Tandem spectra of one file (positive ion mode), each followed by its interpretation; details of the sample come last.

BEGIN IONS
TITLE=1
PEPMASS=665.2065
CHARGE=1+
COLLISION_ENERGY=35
271.1168 100 C13H19O6+
313.2062 1
433.1699 58 C19H29O11+
503.2684 7
END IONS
Best ion formula, uncertain: C31H37O16+. A better scan would help confirm this. Confidence 0.88. RT 2972 s.

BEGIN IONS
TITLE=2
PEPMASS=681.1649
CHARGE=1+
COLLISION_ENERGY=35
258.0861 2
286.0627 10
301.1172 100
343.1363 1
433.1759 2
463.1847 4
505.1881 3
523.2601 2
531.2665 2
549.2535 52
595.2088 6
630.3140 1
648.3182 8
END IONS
Best ion formula, uncertain: C30H33O18+. A better scan would help confirm this. Some main peaks are unassigned, so the spectrum may be mixed. RT 2957 s.

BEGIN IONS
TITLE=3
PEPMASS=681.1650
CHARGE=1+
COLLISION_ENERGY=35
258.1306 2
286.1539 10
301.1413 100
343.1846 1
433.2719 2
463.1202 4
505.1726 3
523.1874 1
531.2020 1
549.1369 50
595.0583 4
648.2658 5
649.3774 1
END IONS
Best ion formula, uncertain: C30H33O18+. A better scan would help confirm this. RT 2959 s.

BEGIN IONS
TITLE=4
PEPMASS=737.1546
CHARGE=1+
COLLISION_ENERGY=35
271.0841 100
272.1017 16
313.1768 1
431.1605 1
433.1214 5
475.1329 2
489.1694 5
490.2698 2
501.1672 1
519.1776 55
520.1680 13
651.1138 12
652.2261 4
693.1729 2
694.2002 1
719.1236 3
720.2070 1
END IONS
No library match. Ranked ion formulas (unconfirmed): C24H39N2O20P2+ (88% of fragment height). RT 2961 s.

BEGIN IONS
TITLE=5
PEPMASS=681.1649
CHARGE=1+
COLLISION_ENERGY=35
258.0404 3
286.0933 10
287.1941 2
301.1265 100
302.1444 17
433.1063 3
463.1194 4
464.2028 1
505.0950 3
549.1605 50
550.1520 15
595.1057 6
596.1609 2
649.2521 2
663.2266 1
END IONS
Best ion formula, uncertain: C30H33O18+. A better scan would help confirm this. RT 2957 s.

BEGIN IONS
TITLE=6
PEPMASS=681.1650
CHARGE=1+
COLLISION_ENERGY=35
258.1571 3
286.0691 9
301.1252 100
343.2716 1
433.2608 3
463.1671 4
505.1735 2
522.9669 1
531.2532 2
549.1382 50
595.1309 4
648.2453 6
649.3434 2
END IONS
Best ion formula, uncertain: C30H33O18+. A better scan would help confirm this. RT 2958 s.

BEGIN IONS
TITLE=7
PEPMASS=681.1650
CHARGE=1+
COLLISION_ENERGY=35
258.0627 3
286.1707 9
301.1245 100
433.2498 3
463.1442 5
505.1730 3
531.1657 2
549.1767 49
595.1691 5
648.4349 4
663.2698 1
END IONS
Best ion formula, uncertain: C30H33O18+. A better scan would help confirm this. RT 2963 s.

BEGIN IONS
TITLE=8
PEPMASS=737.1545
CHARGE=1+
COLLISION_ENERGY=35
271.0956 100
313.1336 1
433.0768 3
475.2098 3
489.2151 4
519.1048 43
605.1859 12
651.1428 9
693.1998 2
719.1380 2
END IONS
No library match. Ranked ion formulas (unconfirmed): C26H34N4O19P+ (91% of fragment height). RT 2972 s.

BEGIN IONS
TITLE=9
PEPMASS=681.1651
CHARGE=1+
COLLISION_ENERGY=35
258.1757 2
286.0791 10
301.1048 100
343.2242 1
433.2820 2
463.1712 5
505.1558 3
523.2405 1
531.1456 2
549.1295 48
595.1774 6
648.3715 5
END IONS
Best ion formula, uncertain: C30H33O18+. A better scan would help confirm this. RT 2961 s.

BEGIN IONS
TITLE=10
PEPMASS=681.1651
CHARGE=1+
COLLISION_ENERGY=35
258.1133 3
286.0883 10
301.1070 100 C17H17O5+
343.1888 1
433.1867 2
463.1318 4
505.1640 3
531.2630 1
549.1502 51
595.1339 5
648.4007 5
663.1813 1
END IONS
C30H33O18+; most likely C30H32O18 as [M+H]+. No structure assigned. A better scan would help confirm this. Confidence 0.70. RT 2962 s.
Possible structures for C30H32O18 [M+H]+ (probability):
10% Chrysoeriol 7-O-(6''-malonyl-apiosyl-glucoside), COc1cc(-c2cc(=O)c3c(O)cc(OC4OC(COC(=O)CC(=O)O)C(O)C(O)C4OC4OCC(O)(CO)C4O)cc3o2)ccc1O
90% something else

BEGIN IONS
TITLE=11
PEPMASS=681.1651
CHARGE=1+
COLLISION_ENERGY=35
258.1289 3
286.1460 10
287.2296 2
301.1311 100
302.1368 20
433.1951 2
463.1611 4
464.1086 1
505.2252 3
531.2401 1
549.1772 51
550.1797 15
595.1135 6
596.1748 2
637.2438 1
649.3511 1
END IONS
Best ion formula, uncertain: C30H33O18+. A better scan would help confirm this. RT 2961 s.

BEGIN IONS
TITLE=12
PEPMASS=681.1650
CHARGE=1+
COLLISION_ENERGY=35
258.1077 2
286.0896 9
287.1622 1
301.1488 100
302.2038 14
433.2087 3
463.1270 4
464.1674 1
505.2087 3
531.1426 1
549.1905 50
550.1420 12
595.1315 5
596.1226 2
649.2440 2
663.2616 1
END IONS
Best ion formula, uncertain: C30H33O18+. A better scan would help confirm this. RT 2959 s.

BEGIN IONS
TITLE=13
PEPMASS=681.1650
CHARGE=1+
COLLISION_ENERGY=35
258.1079 2
286.1109 9
287.1850 2
301.1069 100 C17H17O5+
302.1859 16
433.1628 3
463.1163 5
505.1506 3
549.1425 52
550.2447 14
595.1498 6
596.1437 1
649.4303 1
663.2535 1
END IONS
C30H33O18+; most likely C30H32O18 as [M+H]+. No structure assigned. A better scan would help confirm this. Confidence 0.70. RT 2960 s.
Possible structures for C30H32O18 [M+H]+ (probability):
10% Chrysoeriol 7-O-(6''-malonyl-apiosyl-glucoside), COc1cc(-c2cc(=O)c3c(O)cc(OC4OC(COC(=O)CC(=O)O)C(O)C(O)C4OC4OCC(O)(CO)C4O)cc3o2)ccc1O
90% something else

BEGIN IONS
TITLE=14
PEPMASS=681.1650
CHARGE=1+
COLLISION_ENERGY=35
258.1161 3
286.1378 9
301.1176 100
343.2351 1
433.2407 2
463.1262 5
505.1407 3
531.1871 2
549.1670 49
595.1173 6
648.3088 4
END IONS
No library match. Ranked ion formulas (unconfirmed): C22H39N2O18P2+ (94% of fragment height). RT 2972 s.

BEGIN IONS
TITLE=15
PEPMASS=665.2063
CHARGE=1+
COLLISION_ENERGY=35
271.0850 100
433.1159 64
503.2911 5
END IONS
Best ion formula, uncertain: C31H37O16+. A better scan would help confirm this. Some main peaks are unassigned, so the spectrum may be mixed. RT 2971 s.

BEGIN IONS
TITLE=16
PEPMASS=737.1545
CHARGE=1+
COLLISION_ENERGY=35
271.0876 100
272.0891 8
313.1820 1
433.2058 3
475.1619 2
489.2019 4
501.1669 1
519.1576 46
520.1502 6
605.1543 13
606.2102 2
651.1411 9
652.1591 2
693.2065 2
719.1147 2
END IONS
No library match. Ranked ion formulas (unconfirmed): C24H39N2O20P2+ (94% of fragment height). RT 2972 s.

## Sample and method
Listed for the study as a whole: Petroselinum crispum, blank sample
MS platform: LTQ-FT (Thermo Fisher Scientific)
Sample metadata: tissue: shoot; organism: Petroselinum crispum; treatment: cultivation shelf grown, 34S labeled; cultivar: Paramount
Study: LC-MS analysis of parsley
Accession: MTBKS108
